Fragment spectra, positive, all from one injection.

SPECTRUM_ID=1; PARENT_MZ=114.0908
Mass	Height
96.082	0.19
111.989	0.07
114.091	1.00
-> C6H12NO+; most likely C6H11NO as [M+H]+. No structure assigned. A better scan would help confirm this. Retention time: 1.3 min.
Candidates for C6H11NO [M+H]+, with the chance of each: 3-iminohexanal, CCCC(=N)CC=O, p=0.09; 2-ethyl-3-iminobutanal, CCC(C=O)C(C)=N, p=0.03; other, p=0.88
Peak formulas, by exact mass: 96.082 = C6H10N+ (loss of H2O); 114.091 = C6H12NO+ precursor

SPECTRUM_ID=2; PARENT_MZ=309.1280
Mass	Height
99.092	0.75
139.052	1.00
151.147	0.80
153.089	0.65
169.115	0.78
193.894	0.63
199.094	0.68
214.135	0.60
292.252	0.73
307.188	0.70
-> Ion formula probably C14H22NaO6+. This ion alone may not settle the call. Retention time: 1.0 min.

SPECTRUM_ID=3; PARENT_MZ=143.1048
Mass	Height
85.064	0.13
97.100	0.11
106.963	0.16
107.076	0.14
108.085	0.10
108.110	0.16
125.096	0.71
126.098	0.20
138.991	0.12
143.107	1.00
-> C8H15O2+; most likely C8H14O2 as [M+H]+. No structure assigned. A better scan would help confirm this. Retention time: 1.3 min.
Candidates for C8H14O2 [M+H]+, with the chance of each: CCCC1CCCC(=O)O1, p=0.19; 4,6-dimethyloxepan-2-one, CC1COC(=O)CC(C)C1, p=0.08; 3,4-diethyloxolan-2-one, CCC1COC(=O)C1CC, p=0.05; gamma-Octanolactone, CCCCC1CCC(=O)O1, p=0.04; other, p=0.64
Peak formulas, by exact mass: 85.064 = C5H9O+ (loss of C3H6O); 97.100 = C7H13+ (loss of CH2O2); 125.096 = C8H13O+ (loss of H2O); 143.107 = C8H15O2+ precursor

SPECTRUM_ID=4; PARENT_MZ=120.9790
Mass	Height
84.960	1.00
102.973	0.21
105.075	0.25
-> Likely inorganic or metal-containing ion. Retention time: 1.6 min.

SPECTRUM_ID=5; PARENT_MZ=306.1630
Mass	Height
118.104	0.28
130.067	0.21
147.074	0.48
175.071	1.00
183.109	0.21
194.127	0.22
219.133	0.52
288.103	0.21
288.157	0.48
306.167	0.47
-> Ion formula probably C12H24N3O6+. A better scan would help confirm this. Retention time: 0.9 min.
Candidates for C12H23N3O6 [M+H]+, with the chance of each: Leu-Ser-Ser, CC(C)CC(N)C(=O)NC(CO)C(=O)NC(CO)C(=O)O, p=0.11; Ser-Ser-Ile, CCC(C)C(NC(=O)C(CO)NC(=O)C(N)CO)C(=O)O, p=0.09; Ser-Ser-Leu, CC(C)CC(NC(=O)C(CO)NC(=O)C(N)CO)C(=O)O, p=0.09; other, p=0.71
Peak formulas, by exact mass: 130.067 = C9H8N+ (loss of C3H16N2O6); 175.071 = C6H11N2O4+ (loss of C6H13NO2); 219.133 = C9H19N2O4+ (loss of C3H5NO2); 288.157 = C12H22N3O5+ (loss of H2O); 306.167 = C12H24N3O6+ precursor

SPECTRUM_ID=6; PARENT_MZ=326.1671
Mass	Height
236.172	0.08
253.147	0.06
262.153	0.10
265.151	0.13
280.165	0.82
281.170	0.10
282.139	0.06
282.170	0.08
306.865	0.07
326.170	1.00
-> Ion formula probably C15H24N3O5+. A better scan would help confirm this. Retention time: 2.1 min.
Candidates for C15H23N3O5 [M+H]+, with the chance of each: O=C(O)CCCCCCCC(=O)NC(Cc1cnc[nH]1)C(=O)O (in silico), p=0.13; other, p=0.87
Peak formulas, by exact mass: 280.165 = C14H22N3O3+ (loss of CH2O2); 326.170 = C15H24N3O5+ precursor

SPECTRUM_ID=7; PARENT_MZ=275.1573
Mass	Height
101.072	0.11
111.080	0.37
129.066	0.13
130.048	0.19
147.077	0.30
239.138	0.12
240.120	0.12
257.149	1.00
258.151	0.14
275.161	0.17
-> [M+H]+ of C12H22N2O5; best candidate, uncertain: N(2)-(3-hydroxy-3-methylhexanoyl)-glutamine, CCCC(C)(O)CC(=O)NC(CCC(N)=O)C(=O)O. Class: Carboxylic acids and derivatives. Retention time: 2.0 min.
Candidates for C12H22N2O5 [M+H]+, with the chance of each: N(2)-(3-hydroxy-3-methylhexanoyl)-glutamine, CCCC(C)(O)CC(=O)NC(CCC(N)=O)C(=O)O, p=0.57; other, p=0.43
Peak formulas, by exact mass: 101.072 = C4H9N2O+ (loss of C8H14O4); 111.080 = C7H11O+ (loss of C5H12N2O4); 129.066 = C5H9N2O2+ (loss of C7H14O3); 147.077 = C5H11N2O3+ (loss of C7H12O2); 239.138 = C12H19N2O3+ (loss of 2 H2O); 257.149 = C12H21N2O4+ (loss of H2O); 275.161 = C12H23N2O5+ precursor

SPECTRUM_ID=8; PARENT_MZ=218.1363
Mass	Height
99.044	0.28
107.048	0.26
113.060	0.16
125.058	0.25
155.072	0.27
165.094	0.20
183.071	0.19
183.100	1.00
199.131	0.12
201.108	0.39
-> Ion formula probably C10H20NO4+. Retention time: 2.0 min.
Peak formulas, by exact mass: 99.044 = C5H7O2+ (loss of C5H13NO2); 107.048 = C7H7O+ (loss of C3H13NO3); 113.060 = C6H9O2+ (loss of C4H11NO2); 125.058 = C7H9O2+ (loss of C3H11NO2); 155.072 = C8H11O3+ (loss of C2H9NO); 183.100 = C10H15O3+ (loss of H2O + NH3)

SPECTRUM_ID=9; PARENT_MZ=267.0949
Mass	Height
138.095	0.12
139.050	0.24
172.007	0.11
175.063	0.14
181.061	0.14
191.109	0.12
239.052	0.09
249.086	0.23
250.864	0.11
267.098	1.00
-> Losses from the precursor: H2O to 249.086. Candidate ion formulas, none certain: C12H15N2O5+ 0.36. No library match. Retention time: 1.0 min.

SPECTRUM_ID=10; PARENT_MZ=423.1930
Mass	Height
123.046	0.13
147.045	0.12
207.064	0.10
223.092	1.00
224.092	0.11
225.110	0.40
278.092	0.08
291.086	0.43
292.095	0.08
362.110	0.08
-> Ion formula probably C20H32NaO8+. This ion alone may not settle the call. Retention time: 2.0 min.
Peak formulas, by exact mass: 123.046 = C7H7O2+; 147.045 = C9H7O2+; 223.092 = C10H16NaO4+; 291.086 = C13H16NaO6+ (loss of C7H16O2)

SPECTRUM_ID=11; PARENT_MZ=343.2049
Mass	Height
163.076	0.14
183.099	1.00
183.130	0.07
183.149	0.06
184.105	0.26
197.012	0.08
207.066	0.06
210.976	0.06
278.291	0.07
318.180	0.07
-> Ion formula probably C16H32NaO6+. A better scan would help confirm this. Retention time: 1.3 min.
Peak formulas, by exact mass: 163.076 = C10H11O2+ (loss of C6H21NaO4); 183.099 = C8H16NaO3+ (loss of C8H16O3)

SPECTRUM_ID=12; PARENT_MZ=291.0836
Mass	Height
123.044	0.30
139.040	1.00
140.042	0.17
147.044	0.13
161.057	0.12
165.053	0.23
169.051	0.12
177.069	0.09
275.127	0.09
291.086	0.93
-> Ion formula probably C15H15O6+. Retention time: 2.1 min.
Candidates for C15H14O6 [M+H]+, with the chance of each: epicatechin, Oc1cc(O)c2c(c1)OC(c1ccc(O)c(O)c1)C(O)C2, p=0.26; 3`,4,4`,5,7-Pentahydroxyflavan, Oc1cc(O)c2c(c1)OC(c1ccc(O)c(O)c1)CC2O, p=0.04; other, p=0.70
Peak formulas, by exact mass: 123.044 = C7H7O2+ (loss of C8H8O4); 139.040 = C7H7O3+ (loss of C8H8O3); 147.044 = C9H7O2+ (loss of C6H8O4); 165.053 = C9H9O3+ (loss of C6H6O3); 169.051 = C8H9O4+ (loss of C7H6O2); 177.069 = C14H9+ (loss of CH6O6); 291.086 = C15H15O6+ precursor

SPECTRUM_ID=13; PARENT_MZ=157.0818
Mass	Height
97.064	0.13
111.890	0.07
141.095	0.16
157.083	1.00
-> Ion formula probably C6H14NaO3+. This ion alone may not settle the call. Retention time: 1.2 min.

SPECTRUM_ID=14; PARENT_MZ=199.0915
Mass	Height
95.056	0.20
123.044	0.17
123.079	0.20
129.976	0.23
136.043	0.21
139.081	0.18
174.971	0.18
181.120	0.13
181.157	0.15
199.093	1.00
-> Composition C8H16NaO4+; not identified further. This ion alone may not settle the call. Retention time: 1.0 min.

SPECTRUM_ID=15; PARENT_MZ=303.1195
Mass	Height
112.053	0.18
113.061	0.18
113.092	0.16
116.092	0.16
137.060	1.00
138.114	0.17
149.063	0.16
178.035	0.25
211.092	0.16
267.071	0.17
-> Composition C17H19O5+; not identified further. A better scan would help confirm this. Some main peaks are unassigned, so the spectrum may be mixed. Retention time: 2.2 min.

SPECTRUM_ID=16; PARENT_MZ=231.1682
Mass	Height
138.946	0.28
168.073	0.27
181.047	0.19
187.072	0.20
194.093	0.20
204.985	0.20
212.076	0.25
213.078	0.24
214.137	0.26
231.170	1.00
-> Ion formula probably C11H23N2O3+. A better scan would help confirm this. Some main peaks are unassigned, so the spectrum may be mixed. Retention time: 1.7 min.

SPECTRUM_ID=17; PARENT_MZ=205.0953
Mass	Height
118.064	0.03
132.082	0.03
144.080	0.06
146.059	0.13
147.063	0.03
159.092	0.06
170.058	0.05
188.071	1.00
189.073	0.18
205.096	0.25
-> [M+H]+ of C11H12N2O2, probably Tryptophan, NC(Cc1c[nH]c2ccccc12)C(=O)O. Retention time: 1.2 min.
Candidates for C11H12N2O2 [M+H]+, with the chance of each: Tryptophan, NC(Cc1c[nH]c2ccccc12)C(=O)O, p=0.84; other, p=0.16
Peak formulas, by exact mass: 144.080 = C10H10N+ (loss of CH3NO2); 146.059 = C9H8NO+ (loss of C2H5NO); 159.092 = C10H11N2+ tryptophan immonium; 188.071 = C11H10NO2+ (loss of NH3); 205.096 = C11H13N2O2+ precursor

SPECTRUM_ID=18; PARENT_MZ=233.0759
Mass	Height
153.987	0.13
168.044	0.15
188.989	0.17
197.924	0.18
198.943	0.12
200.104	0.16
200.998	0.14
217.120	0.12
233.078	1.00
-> Ion formula probably C11H14NaO4+. A better scan would help confirm this. Some main peaks are unassigned, so the spectrum may be mixed. Retention time: 1.5 min.

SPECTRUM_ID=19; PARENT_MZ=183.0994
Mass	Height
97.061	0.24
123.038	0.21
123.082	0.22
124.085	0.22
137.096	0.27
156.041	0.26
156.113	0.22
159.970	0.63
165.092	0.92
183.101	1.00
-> Composition C10H15O3+; not identified further. A better scan would help confirm this. Some main peaks are unassigned, so the spectrum may be mixed. Retention time: 2.0 min.

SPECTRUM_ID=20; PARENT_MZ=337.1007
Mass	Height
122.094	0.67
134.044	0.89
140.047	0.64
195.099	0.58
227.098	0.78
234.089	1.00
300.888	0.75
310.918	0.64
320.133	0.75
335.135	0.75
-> Ion formula probably C18H18NaO5+. This ion alone may not settle the call. Some main peaks are unassigned, so the spectrum may be mixed. Retention time: 0.8 min.

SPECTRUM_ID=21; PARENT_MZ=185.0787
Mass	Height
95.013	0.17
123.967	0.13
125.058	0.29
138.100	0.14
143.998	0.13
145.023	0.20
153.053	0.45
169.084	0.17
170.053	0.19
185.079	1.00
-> Composition C9H13O4+; not identified further. A better scan would help confirm this. Retention time: 2.2 min.

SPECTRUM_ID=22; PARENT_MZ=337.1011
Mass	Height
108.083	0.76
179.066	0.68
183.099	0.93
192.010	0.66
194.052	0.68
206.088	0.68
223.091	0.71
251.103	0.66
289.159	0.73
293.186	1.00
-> Ion formula probably C18H18NaO5+. This ion alone may not settle the call. Some main peaks are unassigned, so the spectrum may be mixed. Retention time: 1.4 min.

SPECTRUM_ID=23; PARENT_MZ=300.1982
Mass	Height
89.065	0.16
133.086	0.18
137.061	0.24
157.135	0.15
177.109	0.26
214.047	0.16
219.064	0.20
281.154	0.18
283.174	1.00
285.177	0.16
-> Ion formula probably C12H30NO7+. A better scan would help confirm this. Some main peaks are unassigned, so the spectrum may be mixed. Retention time: 2.1 min.

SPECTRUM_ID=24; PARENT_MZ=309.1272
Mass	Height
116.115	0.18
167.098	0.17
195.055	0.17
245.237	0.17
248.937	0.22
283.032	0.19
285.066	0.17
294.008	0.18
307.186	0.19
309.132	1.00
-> Ion formula probably C14H22NaO6+. This ion alone may not settle the call. Some main peaks are unassigned, so the spectrum may be mixed. Retention time: 1.5 min.

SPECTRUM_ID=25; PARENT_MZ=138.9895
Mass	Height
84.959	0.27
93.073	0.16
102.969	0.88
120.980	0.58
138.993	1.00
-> Likely calcium adduct ion: CaCH7O5+. A better scan would help confirm this. Retention time: 1.7 min.

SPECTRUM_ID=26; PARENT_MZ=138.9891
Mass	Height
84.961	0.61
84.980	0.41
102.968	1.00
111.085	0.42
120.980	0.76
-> Likely inorganic or metal-containing ion. A better scan would help confirm this. Retention time: 1.1 min.

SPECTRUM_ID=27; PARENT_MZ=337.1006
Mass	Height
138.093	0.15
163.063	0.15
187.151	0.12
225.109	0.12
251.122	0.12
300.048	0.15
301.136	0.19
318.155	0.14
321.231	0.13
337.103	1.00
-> Ion formula probably C18H18NaO5+. This ion alone may not settle the call. Retention time: 2.0 min.

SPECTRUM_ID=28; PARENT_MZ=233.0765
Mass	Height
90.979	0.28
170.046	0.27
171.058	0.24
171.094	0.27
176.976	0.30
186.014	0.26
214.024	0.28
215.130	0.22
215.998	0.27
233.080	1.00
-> Composition C11H14NaO4+; not identified further. This ion alone may not settle the call. Some main peaks are unassigned, so the spectrum may be mixed. Retention time: 1.0 min.

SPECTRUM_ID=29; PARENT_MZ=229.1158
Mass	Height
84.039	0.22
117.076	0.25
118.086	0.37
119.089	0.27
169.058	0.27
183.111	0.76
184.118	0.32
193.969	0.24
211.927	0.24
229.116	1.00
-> Composition C10H17N2O4+; not identified further. A better scan would help confirm this. Retention time: 1.4 min.

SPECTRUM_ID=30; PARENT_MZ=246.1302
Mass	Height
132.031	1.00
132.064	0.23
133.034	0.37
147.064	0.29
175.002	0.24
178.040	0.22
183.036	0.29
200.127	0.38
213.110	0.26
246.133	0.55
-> Ion formula probably C11H20NO5+. A better scan would help confirm this. Retention time: 2.1 min.

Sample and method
Sample origin: Homo sapiens
Instrument: maXis
Study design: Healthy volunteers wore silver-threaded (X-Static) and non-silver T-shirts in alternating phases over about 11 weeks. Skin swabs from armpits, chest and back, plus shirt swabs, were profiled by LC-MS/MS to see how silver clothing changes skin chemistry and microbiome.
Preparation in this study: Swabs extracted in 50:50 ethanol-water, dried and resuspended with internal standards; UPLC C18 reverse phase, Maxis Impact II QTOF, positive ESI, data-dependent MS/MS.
Time: Week 4
Clinical group: healthy
Method: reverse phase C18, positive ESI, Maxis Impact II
Material: skin swab, armpit
Title: Lululemon clothes study
Repository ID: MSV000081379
